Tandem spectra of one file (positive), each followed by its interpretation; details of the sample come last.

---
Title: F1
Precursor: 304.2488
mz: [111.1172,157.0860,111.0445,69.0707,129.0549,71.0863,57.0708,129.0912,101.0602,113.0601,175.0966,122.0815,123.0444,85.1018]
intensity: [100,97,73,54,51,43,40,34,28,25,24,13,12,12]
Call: By mass alone: 129.0912 C7H13O2+, 122.0815 C4H12NO3+, 111.1172 C8H15+, 101.0602 C5H9O2+, 85.1018 C6H13+, 71.0863 C5H11+, 69.0707 C5H9+. Retention 10.5 min.

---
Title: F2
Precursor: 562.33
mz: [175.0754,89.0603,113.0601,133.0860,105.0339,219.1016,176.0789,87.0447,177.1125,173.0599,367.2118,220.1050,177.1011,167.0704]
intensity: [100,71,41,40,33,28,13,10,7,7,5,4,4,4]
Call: By mass alone: 113.0601 C6H9O2+, 89.0603 C4H9O2+, 87.0447 C4H7O2+. Often a marker: 89.0603 (polyethylene glycol unit); isomers are possible. Retention 11.0 min.

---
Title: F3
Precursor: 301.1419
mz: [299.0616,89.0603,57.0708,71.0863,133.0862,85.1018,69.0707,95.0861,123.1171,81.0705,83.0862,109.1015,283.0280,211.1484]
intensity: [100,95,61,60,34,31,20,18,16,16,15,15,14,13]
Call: By mass alone: 123.1171 C9H15+, 109.1015 C8H13+, 95.0861 C7H11+, 89.0603 C4H9O2+, 85.1018 C6H13+, 83.0862 C6H11+, 81.0705 C6H9+, 71.0863 C5H11+, 69.0707 C5H9+. Often a marker: 89.0603 (polyethylene glycol unit); isomers are possible. Retention 11.0 min.

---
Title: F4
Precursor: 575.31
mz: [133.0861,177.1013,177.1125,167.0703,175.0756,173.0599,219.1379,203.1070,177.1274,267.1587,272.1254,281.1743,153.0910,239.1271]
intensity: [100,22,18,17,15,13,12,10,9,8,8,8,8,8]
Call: Not annotated. Retention 11.0 min.

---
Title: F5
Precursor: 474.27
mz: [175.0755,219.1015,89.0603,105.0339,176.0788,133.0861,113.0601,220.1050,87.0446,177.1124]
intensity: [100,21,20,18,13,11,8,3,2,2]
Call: By mass alone: 113.0601 C6H9O2+, 89.0603 C4H9O2+. Often a marker: 89.0603 (polyethylene glycol unit); isomers are possible. Retention 11.1 min.

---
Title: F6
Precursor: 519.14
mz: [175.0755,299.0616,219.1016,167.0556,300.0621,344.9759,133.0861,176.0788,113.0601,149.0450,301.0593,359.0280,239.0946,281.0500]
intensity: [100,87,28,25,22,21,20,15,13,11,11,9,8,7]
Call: By mass alone: 149.0450 C5H9O5+, 113.0601 C6H9O2+. Retention 11.1 min.

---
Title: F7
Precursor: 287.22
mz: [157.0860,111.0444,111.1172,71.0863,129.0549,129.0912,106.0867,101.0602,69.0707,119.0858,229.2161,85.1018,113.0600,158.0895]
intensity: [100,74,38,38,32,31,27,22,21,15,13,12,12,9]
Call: By mass alone: 129.0912 C7H13O2+, 129.0549 C6H9O3+, 85.1018 C6H13+, 71.0863 C5H11+, 69.0707 C5H9+. Retention 11.1 min.

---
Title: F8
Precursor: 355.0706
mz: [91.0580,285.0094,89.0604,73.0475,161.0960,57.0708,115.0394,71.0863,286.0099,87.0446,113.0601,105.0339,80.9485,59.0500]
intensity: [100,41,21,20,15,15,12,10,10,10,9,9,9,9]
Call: By mass alone: 115.0394 C5H7O3+, 113.0601 C6H9O2+, 89.0604 C4H9O2+, 87.0446 C4H7O2+, 71.0863 C5H11+. Often a marker: 89.0604 (polyethylene glycol unit); isomers are possible. Retention 11.1 min.

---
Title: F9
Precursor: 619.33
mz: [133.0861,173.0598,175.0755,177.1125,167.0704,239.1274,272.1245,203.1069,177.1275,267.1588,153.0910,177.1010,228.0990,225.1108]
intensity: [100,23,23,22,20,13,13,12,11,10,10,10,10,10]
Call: No confident match or formula. Retention 11.2 min.

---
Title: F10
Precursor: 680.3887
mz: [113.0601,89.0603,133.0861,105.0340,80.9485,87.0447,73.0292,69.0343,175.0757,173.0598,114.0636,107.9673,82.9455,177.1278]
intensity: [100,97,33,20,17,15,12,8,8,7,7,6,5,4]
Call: By mass alone: 113.0601 C6H9O2+, 89.0603 C4H9O2+, 87.0447 C4H7O2+, 73.0292 C3H5O2+, 69.0343 C4H5O+. Often a marker: 89.0603 (polyethylene glycol unit); isomers are possible. Retention 11.2 min.

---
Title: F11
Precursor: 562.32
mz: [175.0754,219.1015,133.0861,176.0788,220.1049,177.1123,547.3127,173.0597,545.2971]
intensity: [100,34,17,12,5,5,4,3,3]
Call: Unassigned. Retention 11.2 min.

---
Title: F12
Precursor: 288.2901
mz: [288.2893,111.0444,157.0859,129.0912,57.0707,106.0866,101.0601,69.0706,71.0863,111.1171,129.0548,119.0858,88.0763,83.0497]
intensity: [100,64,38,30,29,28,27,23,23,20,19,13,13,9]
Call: By mass alone: 106.0866 C4H12NO2+, 88.0763 C4H10NO+, 83.0497 C5H7O+, 71.0863 C5H11+, 69.0706 C5H9+, 57.0707 C4H9+. Retention 11.7 min.

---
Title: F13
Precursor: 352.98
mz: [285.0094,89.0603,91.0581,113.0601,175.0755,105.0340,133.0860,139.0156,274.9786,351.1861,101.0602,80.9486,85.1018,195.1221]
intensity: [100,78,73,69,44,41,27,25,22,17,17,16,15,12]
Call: By mass alone: 113.0601 C6H9O2+, 101.0602 C5H9O2+, 89.0603 C4H9O2+, 85.1018 C6H13+. Often a marker: 89.0603 (polyethylene glycol unit); isomers are possible. Retention 11.7 min.

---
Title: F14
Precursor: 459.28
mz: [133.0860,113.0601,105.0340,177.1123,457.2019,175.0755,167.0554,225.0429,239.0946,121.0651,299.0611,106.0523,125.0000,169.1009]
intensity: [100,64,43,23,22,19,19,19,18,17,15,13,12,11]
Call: By mass alone: 121.0651 C8H9O+, 113.0601 C6H9O2+. Retention 11.8 min.

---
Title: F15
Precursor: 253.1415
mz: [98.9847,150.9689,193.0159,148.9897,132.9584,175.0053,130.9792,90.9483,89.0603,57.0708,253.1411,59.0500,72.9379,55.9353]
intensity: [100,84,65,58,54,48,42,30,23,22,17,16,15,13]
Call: By mass alone: 89.0603 C4H9O2+, 59.0500 C3H7O+. Often a marker: 89.0603 (polyethylene glycol unit); isomers are possible. Retention 11.8 min.

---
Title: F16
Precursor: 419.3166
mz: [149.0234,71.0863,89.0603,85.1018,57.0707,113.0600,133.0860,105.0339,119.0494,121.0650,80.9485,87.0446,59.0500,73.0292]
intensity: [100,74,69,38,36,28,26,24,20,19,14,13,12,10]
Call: By mass alone: 121.0650 C8H9O+, 113.0600 C6H9O2+, 89.0603 C4H9O2+, 87.0446 C4H7O2+, 85.1018 C6H13+, 73.0292 C3H5O2+, 71.0863 C5H11+, 59.0500 C3H7O+. Often a marker: 89.0603 (polyethylene glycol unit); isomers are possible. Retention 11.8 min.

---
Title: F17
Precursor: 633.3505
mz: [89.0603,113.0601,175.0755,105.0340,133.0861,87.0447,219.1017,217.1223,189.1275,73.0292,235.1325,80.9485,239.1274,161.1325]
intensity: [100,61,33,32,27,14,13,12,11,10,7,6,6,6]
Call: By mass alone: 113.0601 C6H9O2+, 89.0603 C4H9O2+, 87.0447 C4H7O2+, 73.0292 C3H5O2+. Often a marker: 89.0603 (polyethylene glycol unit); isomers are possible. Retention 11.8 min.

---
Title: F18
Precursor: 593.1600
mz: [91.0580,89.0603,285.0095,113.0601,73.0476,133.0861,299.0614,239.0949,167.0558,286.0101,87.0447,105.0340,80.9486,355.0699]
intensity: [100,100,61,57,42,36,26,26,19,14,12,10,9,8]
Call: By mass alone: 113.0601 C6H9O2+, 89.0603 C4H9O2+, 87.0447 C4H7O2+. Often a marker: 89.0603 (polyethylene glycol unit); isomers are possible. Retention 11.9 min.

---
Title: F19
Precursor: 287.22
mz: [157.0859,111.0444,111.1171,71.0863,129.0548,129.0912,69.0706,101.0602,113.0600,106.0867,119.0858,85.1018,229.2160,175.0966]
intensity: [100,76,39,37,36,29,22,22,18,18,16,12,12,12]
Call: By mass alone: 129.0912 C7H13O2+, 129.0548 C6H9O3+, 85.1018 C6H13+, 71.0863 C5H11+, 69.0706 C5H9+. Retention 11.9 min.

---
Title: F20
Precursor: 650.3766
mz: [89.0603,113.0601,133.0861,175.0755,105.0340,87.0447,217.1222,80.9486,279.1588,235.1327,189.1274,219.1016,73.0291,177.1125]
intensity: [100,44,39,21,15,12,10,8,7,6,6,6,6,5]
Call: By mass alone: 113.0601 C6H9O2+, 89.0603 C4H9O2+, 87.0447 C4H7O2+, 73.0291 C3H5O2+. Often a marker: 89.0603 (polyethylene glycol unit); isomers are possible. Retention 12.0 min.

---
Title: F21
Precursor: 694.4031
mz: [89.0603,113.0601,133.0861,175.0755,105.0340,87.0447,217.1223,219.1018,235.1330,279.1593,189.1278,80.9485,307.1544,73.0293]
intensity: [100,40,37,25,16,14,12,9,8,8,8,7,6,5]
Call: By mass alone: 113.0601 C6H9O2+, 89.0603 C4H9O2+, 87.0447 C4H7O2+, 73.0293 C3H5O2+. Often a marker: 89.0603 (polyethylene glycol unit); isomers are possible. Retention 12.0 min.

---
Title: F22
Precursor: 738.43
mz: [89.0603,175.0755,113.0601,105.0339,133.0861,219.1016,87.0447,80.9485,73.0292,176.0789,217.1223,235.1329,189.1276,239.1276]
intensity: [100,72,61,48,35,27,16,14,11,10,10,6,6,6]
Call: By mass alone: 113.0601 C6H9O2+, 89.0603 C4H9O2+, 87.0447 C4H7O2+, 73.0292 C3H5O2+. Often a marker: 89.0603 (polyethylene glycol unit); isomers are possible. Retention 12.0 min.

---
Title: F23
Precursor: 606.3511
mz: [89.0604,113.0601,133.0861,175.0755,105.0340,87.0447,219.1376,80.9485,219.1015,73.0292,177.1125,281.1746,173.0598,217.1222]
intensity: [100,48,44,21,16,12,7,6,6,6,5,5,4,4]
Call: By mass alone: 113.0601 C6H9O2+, 89.0604 C4H9O2+, 87.0447 C4H7O2+, 73.0292 C3H5O2+. Often a marker: 89.0604 (polyethylene glycol unit); isomers are possible. Retention 12.0 min.

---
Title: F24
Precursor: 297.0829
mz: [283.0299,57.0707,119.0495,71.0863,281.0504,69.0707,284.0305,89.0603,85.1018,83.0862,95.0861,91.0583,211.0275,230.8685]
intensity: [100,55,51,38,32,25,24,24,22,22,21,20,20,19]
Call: By mass alone: 95.0861 C7H11+, 89.0603 C4H9O2+, 85.1018 C6H13+, 83.0862 C6H11+, 71.0863 C5H11+, 69.0707 C5H9+. Often a marker: 89.0603 (polyethylene glycol unit); isomers are possible. Retention 12.0 min.

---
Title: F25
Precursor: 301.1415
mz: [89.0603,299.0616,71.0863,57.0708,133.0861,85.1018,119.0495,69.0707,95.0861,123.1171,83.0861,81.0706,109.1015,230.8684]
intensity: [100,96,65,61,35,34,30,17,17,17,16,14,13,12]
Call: By mass alone: 123.1171 C9H15+, 109.1015 C8H13+, 95.0861 C7H11+, 89.0603 C4H9O2+, 85.1018 C6H13+, 83.0861 C6H11+, 81.0706 C6H9+, 71.0863 C5H11+, 69.0707 C5H9+. Often a marker: 89.0603 (polyethylene glycol unit); isomers are possible. Retention 12.0 min.

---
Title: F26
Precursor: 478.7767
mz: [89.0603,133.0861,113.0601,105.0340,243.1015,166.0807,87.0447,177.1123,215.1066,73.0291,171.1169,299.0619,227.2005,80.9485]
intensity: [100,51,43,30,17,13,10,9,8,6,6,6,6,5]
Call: By mass alone: 113.0601 C6H9O2+, 89.0603 C4H9O2+, 87.0447 C4H7O2+, 73.0291 C3H5O2+. Often a marker: 89.0603 (polyethylene glycol unit); isomers are possible. Retention 12.4 min.

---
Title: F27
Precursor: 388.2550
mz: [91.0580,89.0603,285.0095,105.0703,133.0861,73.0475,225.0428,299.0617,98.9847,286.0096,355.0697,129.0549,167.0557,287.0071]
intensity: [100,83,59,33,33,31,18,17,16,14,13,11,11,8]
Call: By mass alone: 129.0549 C6H9O3+, 105.0703 C8H9+, 89.0603 C4H9O2+. Often a marker: 89.0603 (polyethylene glycol unit); isomers are possible. Retention 12.4 min.

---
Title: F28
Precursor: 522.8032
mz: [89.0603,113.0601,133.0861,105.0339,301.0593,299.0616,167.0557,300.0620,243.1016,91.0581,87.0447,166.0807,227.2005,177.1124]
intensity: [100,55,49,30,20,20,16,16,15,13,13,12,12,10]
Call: By mass alone: 113.0601 C6H9O2+, 89.0603 C4H9O2+, 87.0447 C4H7O2+. Often a marker: 89.0603 (polyethylene glycol unit); isomers are possible. Retention 12.4 min.

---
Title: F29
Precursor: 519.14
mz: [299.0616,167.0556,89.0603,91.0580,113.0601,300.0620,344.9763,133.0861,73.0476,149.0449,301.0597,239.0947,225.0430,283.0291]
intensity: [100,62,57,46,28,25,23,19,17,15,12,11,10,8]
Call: Likely siloxane background ion. Confidence 0.95. Retention 12.5 min.

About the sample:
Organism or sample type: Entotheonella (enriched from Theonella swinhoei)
Acquired on: Q Exactive
Preparation in this study: Whole sponge extracts and extracts of Entotheonella-enriched cell fractions from differential centrifugation; UPLC-MS/MS or nanoLC-MS/MS on a Q Exactive.
Dataset: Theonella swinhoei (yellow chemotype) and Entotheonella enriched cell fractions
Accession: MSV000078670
